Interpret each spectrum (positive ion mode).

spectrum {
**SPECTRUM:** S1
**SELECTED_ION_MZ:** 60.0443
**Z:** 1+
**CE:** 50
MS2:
60.0443(100.0) [precursor];43.0178(35.1) [C2H3O+ loss of NH3];42.0338(2.3) [C2H4N+ loss of H2O]
}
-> The ion is C2H6NO+. Retention time: 535 s.

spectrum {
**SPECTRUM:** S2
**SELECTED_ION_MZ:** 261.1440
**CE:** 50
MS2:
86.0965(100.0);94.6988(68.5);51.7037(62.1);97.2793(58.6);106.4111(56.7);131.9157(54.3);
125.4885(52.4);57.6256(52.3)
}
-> The ion is C11H21N2O5+. This scan alone may not settle the call. Much of the strong signal is not assigned to this ion. The spectrum may be mixed. Retention time: 535 s.

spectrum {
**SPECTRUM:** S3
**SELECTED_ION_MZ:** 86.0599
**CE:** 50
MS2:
86.0598(100.0) [precursor];68.0494(70.5) [C4H6N+ loss of H2O];58.0651(27.5) [C3H8N+ loss of CO];44.0496(21.0) [C2H6N+ loss of C2H2O]
}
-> C4H8NO+; most likely C4H7NO as [M+H]+. No structure assigned. The spectrum may be mixed. Retention time: 536 s.

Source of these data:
Organism or sample type: Homo sapiens (uninfected)
Acquired on: Thermo Orbitrap Exploris 240
This injection: dose: 41 µM; health: uninfected; material: red blood cells; time: 12 h; chromatography: HILIC; Atlantis Premier BEH Z-HILIC (100 x 2.1mm, 1.7um)
Project: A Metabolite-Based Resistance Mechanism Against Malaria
